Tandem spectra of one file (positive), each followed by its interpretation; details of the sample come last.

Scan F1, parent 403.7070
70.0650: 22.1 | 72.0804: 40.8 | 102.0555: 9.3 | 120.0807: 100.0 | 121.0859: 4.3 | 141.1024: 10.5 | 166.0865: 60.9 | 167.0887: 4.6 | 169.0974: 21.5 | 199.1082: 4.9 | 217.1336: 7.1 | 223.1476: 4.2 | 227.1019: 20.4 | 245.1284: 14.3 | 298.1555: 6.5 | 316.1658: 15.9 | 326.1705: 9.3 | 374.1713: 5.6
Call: Low-mass fragments fit 120.0807 C8H10N+, 102.0555 C4H8NO2+, 72.0804 C4H10N+, 70.0650 C4H8N+. Eluted at 303 s.

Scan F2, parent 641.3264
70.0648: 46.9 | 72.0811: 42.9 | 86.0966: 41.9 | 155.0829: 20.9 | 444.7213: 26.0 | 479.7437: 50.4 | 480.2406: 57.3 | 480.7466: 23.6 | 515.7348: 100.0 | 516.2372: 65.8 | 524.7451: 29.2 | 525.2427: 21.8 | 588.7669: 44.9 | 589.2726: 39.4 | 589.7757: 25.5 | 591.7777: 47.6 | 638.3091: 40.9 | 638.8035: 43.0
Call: Low-mass fragments fit 86.0966 C5H12N+, 72.0811 C4H10N+, 70.0648 C4H8N+. Eluted at 304 s.

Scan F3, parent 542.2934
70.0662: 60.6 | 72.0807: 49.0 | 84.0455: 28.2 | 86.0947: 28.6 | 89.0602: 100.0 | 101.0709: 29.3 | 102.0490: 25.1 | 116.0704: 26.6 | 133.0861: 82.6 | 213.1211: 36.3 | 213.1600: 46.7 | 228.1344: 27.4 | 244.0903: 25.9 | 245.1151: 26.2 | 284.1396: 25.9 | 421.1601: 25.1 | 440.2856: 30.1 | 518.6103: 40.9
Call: Low-mass fragments fit 116.0704 C5H10NO2+, 101.0709 C4H9N2O+, 89.0602 C4H9O2+, 84.0455 C4H6NO+, 72.0807 C4H10N+, 70.0662 C4H8N+. Eluted at 301 s.

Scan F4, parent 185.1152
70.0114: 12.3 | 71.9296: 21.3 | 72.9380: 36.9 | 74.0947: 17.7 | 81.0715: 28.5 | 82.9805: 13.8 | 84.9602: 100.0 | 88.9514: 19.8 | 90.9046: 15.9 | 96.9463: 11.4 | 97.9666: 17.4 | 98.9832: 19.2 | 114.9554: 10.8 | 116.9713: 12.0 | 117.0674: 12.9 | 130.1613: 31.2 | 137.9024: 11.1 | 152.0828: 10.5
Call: Unassigned. Eluted at 300 s.

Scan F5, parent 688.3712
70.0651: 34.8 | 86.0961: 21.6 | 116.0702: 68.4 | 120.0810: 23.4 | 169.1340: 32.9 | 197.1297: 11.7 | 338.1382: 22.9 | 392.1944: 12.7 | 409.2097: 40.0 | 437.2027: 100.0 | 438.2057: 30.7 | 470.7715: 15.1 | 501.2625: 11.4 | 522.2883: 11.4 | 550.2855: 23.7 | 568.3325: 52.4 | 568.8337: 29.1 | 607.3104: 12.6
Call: Low-mass fragments fit 120.0810 C8H10N+, 116.0702 C5H10NO2+, 86.0961 C5H12N+, 70.0651 C4H8N+. Eluted at 300 s.

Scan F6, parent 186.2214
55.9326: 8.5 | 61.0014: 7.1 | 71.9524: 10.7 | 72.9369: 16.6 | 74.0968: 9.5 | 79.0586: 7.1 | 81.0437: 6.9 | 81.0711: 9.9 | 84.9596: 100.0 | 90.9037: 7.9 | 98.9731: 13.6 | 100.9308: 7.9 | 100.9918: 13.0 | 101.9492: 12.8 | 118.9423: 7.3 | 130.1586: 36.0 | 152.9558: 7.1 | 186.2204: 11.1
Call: Tentative composition C12H28N+. Much of the strong signal is not assigned to this ion. Eluted at 308 s.

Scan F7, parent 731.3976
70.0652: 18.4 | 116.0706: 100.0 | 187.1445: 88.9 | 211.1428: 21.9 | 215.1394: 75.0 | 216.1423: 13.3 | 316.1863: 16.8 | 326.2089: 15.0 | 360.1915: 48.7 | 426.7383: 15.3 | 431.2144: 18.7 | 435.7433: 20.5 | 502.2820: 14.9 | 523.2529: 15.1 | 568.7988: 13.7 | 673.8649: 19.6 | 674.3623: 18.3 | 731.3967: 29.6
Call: Low-mass fragments fit 116.0706 C5H10NO2+, 70.0652 C4H8N+. Eluted at 299 s.

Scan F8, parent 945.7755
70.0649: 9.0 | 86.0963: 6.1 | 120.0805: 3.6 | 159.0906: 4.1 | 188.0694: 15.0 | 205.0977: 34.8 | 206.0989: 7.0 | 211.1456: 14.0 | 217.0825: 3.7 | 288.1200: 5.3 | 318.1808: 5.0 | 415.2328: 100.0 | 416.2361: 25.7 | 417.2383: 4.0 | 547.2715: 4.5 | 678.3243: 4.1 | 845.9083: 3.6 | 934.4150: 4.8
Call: Low-mass fragments fit 86.0963 C5H12N+, 70.0649 C4H8N+. Eluted at 301 s.

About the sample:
Species: Penicillium camemberti
MS platform: impact
Preparation in this study: Fungi grown alone on cheese curd agar; UPLC C18 gradient 10-100% acetonitrile over 12 min, held at 100% for 2 min; MS2 on qTOF (Bruker impact).
Treatment: monoculture (no partner)
Medium: cheese curd agar
Strain: SAM3
Project: Fungi IKproject pooledbiologicalreplicates MS2
